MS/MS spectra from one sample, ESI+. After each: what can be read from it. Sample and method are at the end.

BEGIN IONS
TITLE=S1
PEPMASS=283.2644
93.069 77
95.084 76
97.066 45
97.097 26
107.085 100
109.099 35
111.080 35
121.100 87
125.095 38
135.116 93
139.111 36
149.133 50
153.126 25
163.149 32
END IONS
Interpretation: Main product ions: 149.133 C11H17+, 135.116 C10H15+, 125.095 C8H13O+, 121.100 C9H13+, 107.085 C8H11+, 93.069 C7H9+. Ion C18H35O2+, likely [M+H]+ of C18H34O2; structure open. RT = 715 s

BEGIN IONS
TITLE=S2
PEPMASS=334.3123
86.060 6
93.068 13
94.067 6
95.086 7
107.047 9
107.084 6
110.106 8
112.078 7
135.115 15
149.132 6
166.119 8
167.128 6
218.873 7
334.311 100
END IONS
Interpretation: Main product ions: 107.084 C8H11+, 95.086 C7H11+. Best ion formula, uncertain: C22H40NO+. RT = 723 s

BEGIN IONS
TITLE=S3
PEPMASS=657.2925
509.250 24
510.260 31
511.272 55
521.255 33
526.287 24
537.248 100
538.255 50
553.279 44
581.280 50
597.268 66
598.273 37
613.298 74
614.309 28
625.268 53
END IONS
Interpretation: Losses from the precursor: CO2 to 613.298, C2H4O2 to 597.268. RT = 734 s

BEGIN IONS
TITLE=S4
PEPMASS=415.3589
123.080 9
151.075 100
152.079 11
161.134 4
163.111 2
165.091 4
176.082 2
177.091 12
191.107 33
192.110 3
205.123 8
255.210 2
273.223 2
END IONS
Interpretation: Fragment formulas: 177.091 C11H13O2+, 165.091 C10H13O2+, 151.075 C9H11O2+, 123.080 C8H11O+. Ion C28H47O2+, likely [M+H]+ of C28H46O2; structure open. RT = 737 s.
Candidates for C28H46O2 [M+H]+, with the chance of each: CC(C)=CCCC(C)CCCC(C)CCCC1(C)CCc2cc(O)c(C)c(C)c2O1 25%; CC(C)=CCCC(C)CCCC(C)CCCC1(C)CCc2c(C)c(O)cc(C)c2O1 13%; none of these 62%

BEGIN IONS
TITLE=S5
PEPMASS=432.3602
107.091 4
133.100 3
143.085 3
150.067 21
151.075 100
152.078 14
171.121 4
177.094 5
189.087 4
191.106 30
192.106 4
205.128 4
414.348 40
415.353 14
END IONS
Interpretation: Formula candidates: C26H46N3O2+ 0.84; C24H51NO3P+ 0.13. If right, neutral C26H45N3O2, [M+H]+. If C26H46N3O2+: fragments: 414.348 C26H44N3O+, 191.106 C12H15O2+, 151.075 C9H11O2+. Losses from the precursor: H2O to 414.348. RT = 738 s

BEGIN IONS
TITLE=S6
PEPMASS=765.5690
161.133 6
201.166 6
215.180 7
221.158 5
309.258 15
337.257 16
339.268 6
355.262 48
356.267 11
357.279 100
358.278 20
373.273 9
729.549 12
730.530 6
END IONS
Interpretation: Best ion formula, uncertain: C48H77O7+. RT = 740 s.
Candidates for C48H76O7 [M+H]+, with the chance of each: CC(CCC(=O)OC1CCC2(C)C(CCC3C2CC(O)C2(C)C(C(C)CCC(=O)O)CCC32)C1)C1CCC2C3CCC4CC(O)CCC4(C)C3CC(=O)C12C 14%; none of these 86%

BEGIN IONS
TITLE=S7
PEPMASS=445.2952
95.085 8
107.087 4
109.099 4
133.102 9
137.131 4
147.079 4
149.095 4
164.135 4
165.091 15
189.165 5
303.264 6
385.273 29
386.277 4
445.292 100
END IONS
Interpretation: Best ion formula, uncertain: C25H42NaO5+. A better scan would help confirm this. RT = 742 s

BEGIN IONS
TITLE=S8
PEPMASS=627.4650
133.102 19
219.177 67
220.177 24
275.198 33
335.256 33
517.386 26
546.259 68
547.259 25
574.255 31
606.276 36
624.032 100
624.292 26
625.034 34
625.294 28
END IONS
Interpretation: Small ions: 133.102 C10H13+. RT = 749 s

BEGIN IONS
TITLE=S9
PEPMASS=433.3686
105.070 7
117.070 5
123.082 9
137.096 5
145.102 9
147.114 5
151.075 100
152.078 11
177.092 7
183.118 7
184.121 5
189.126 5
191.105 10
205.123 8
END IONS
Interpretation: Assigned ions: 151.075 C9H11O2+, 117.070 C9H9+, 105.070 C8H9+. Best ion formula, uncertain: C28H49O3+. Class: Prenol lipids. RT = 754 s

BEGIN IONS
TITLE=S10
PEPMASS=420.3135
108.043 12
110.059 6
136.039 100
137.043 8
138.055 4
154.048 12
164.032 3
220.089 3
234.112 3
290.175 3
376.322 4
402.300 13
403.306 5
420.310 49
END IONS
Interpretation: Likely 2-hydroxy-5-(octadecanoylamino)benzoic acid, CCCCCCCCCCCCCCCCCC(=O)Nc1ccc(O)c(C(=O)O)c1 or a close isomer (C25H41NO4, [M+H]+). Class: Benzene and substituted derivatives. RT = 757 s.
Candidates for C25H41NO4 [M+H]+, with the chance of each: 2-hydroxy-5-(octadecanoylamino)benzoic acid, CCCCCCCCCCCCCCCCCC(=O)Nc1ccc(O)c(C(=O)O)c1 76%; none of these 24%

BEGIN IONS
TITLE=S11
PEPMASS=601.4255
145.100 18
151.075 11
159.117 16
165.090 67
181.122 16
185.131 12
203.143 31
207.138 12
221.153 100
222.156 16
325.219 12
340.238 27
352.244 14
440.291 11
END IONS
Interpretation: Best ion formula, uncertain: C40H57O4+. RT = 767 s

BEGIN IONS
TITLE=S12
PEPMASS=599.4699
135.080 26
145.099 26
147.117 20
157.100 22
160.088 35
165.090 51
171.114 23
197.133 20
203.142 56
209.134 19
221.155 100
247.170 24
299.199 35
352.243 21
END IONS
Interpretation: Best ion formula, uncertain: C38H63O5+. A better scan would help confirm this. RT = 769 s

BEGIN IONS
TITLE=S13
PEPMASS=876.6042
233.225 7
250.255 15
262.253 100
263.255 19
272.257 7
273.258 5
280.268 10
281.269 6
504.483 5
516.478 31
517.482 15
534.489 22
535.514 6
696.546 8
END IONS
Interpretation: A weak lead: Hex2Cer 34:2;O3, C46H85NO14, [M+H]+. RT = 771 s

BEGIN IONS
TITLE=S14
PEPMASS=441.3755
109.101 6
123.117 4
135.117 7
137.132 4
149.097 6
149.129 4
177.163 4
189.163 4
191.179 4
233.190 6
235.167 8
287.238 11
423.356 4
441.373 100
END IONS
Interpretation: Tentatively 11-oxo-alpha-amyrin, CC1CCC2(C)CCC3(C)C(=CC(=O)C4C5(C)CCC(O)C(C)(C)C5CCC43C)C2C1C (C30H48O2, [M+H]+). Class: Prenol lipids. RT = 773 s.
Candidates for C30H48O2 [M+H]+, with the chance of each: 11-oxo-alpha-amyrin, CC1CCC2(C)CCC3(C)C(=CC(=O)C4C5(C)CCC(O)C(C)(C)C5CCC43C)C2C1C 69%; 11-oxo-beta-amyrin, CC1(C)CCC2(C)CCC3(C)C(=CC(=O)C4C5(C)CCC(O)C(C)(C)C5CCC43C)C2C1 16%; none of these 15%

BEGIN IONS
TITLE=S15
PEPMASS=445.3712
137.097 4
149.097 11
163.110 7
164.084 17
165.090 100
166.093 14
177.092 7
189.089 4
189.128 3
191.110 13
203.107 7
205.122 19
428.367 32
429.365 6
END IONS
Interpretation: Best ion formula, uncertain: C29H49O3+. A better scan would help confirm this. RT = 778 s

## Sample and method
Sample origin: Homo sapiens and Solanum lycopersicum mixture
Instrument: maXis
Run details: serum percent: 0; material: mixture of human serum (NIST SRM 1950), human fecal extracts and tomato seedling extract; extract: 70/30 methanol/water, SPE Oasis HLB
Project: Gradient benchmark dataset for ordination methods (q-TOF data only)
